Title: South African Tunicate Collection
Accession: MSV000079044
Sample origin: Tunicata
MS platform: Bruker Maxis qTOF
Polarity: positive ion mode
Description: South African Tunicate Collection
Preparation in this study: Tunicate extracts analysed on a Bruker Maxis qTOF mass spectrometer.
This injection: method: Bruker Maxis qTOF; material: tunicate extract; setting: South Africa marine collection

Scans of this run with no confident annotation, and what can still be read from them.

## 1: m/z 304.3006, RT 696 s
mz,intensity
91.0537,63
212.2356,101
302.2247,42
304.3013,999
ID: Composition C21H38N+; not identified further. This scan alone may not settle the call.

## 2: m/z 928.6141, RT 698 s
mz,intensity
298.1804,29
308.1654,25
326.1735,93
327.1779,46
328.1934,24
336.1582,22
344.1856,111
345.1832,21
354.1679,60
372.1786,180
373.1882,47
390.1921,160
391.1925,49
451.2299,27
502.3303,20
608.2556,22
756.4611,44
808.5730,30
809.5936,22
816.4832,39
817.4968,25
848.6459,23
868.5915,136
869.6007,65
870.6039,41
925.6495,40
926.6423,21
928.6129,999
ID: Precursor loses C2H4O2 to 868.5915, HPO3 to 848.6459.

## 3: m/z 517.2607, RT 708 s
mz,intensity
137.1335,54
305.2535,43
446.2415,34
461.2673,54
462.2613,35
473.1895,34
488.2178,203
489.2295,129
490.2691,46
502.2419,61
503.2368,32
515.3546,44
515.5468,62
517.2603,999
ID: Precursor loses C2H4 to 489.2295. By mass alone: 137.1335 C10H17+.

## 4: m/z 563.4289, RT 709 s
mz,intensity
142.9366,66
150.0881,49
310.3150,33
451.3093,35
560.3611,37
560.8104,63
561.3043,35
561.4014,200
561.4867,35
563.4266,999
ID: Best ion formula, uncertain: C32H60NaO6+. This scan alone may not settle the call.

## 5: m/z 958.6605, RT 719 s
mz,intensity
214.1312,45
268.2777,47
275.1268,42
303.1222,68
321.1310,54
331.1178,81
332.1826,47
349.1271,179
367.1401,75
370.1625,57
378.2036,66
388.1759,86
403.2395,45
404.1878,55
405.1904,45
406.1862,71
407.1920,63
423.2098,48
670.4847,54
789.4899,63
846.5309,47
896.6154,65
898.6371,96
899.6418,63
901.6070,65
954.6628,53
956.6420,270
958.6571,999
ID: Precursor loses C2H4O2 to 898.6371.

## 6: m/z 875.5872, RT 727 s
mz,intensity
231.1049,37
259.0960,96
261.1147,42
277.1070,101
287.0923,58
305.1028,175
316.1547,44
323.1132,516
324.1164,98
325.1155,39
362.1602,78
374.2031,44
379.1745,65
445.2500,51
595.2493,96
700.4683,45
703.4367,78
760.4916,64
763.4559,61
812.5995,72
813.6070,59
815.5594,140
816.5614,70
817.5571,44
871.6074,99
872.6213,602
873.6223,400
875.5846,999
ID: Best ion formula, uncertain: C48H84NaO12+.

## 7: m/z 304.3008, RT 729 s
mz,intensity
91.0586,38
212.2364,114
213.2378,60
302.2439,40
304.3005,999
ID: Composition C21H38N+; not identified further.

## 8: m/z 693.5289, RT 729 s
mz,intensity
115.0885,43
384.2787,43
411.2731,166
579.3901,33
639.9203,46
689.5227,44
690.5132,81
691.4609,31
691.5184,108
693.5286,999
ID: Ranked ion formulas (unconfirmed): C41H73O8+, score 0.32.

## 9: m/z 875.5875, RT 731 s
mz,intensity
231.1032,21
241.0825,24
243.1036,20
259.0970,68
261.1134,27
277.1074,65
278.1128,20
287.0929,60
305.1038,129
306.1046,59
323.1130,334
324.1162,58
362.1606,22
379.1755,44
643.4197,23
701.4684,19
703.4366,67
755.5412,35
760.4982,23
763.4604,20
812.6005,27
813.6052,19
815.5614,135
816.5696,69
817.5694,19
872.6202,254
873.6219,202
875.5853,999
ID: Best ion formula, uncertain: C48H84NaO12+.

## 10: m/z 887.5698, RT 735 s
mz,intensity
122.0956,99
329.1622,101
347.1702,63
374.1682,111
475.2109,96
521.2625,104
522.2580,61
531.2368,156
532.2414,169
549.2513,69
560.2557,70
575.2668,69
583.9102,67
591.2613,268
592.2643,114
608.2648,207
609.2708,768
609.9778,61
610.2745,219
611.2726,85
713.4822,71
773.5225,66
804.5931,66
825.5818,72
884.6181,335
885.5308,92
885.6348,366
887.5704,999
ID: Best ion formula, uncertain: C55H75N4O6+. This spectrum alone may not be enough to confirm it.

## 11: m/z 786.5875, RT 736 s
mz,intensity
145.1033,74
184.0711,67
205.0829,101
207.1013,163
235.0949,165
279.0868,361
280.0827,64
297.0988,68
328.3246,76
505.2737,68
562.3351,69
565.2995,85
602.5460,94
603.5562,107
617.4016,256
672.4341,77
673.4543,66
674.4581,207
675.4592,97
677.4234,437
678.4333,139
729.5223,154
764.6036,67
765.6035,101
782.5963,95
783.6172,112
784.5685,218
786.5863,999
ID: Not annotated.

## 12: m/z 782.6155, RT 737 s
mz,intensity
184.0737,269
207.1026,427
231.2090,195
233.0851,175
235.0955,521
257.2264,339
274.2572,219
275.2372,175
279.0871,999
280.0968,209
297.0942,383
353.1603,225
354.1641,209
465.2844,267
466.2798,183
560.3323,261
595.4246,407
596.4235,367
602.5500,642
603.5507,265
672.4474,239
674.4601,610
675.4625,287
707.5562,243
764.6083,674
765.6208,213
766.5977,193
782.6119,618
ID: Precursor loses H2O to 764.6083, C6H12O6 to 602.5500. Peaks explained: 764.6083 C45H82NO8+, 602.5500 C39H72NO3+, 279.0871 C14H15O6+. A weak lead: HexCer 39:3;O3, C45H83NO9, [M+H]+.

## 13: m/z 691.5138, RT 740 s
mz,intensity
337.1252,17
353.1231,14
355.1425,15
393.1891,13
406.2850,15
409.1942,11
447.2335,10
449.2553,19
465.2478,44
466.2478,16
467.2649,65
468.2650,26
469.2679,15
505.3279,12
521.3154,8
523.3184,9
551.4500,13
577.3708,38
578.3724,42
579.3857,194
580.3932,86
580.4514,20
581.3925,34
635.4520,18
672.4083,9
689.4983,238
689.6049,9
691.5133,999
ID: Ranked ion formulas (unconfirmed): C41H71O8+, score 0.47.

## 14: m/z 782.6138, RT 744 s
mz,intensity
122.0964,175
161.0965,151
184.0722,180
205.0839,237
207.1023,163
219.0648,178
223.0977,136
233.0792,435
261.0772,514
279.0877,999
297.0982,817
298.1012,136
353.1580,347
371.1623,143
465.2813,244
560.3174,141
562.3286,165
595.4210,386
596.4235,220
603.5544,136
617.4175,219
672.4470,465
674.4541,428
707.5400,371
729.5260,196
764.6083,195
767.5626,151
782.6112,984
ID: Precursor loses H2O to 764.6083. By mass alone: 122.0964 C8H12N+.

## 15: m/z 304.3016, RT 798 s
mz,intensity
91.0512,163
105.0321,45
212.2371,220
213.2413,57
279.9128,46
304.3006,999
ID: Composition C21H38N+; not identified further.

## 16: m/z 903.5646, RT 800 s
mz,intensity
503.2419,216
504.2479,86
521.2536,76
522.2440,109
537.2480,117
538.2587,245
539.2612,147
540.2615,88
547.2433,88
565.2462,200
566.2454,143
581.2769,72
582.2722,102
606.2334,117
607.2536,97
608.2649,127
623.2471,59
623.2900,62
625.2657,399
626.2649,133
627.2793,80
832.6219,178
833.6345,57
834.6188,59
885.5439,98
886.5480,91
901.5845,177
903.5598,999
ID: Best ion formula, uncertain: C55H75N4O7+. This spectrum alone may not be enough to confirm it.
Possible structures for C55H74N4O7 [M+H]+ (probability): C=Cc1c(C)c2cc3nc(c4c5nc(cc6[nH]c(cc1[nH]2)c(C)c6CC)C(C)=C5C(=O)OC4(O)C(=O)OC)C(CCC(=O)OCC=C(C)CCCC(C)CCCC(C)CCCC(C)C)C3C (10%); other (90%)

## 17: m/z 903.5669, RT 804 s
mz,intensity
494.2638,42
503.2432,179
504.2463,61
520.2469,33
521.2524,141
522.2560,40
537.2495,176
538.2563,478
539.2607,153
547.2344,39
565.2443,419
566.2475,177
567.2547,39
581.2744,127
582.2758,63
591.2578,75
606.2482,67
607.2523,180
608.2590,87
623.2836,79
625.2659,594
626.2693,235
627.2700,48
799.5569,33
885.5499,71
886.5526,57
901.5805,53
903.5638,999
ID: Best ion formula, uncertain: C55H75N4O7+. This spectrum alone may not be enough to confirm it.

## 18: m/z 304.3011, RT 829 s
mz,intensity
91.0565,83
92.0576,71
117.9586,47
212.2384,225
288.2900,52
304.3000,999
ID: Composition C21H38N+; not identified further.
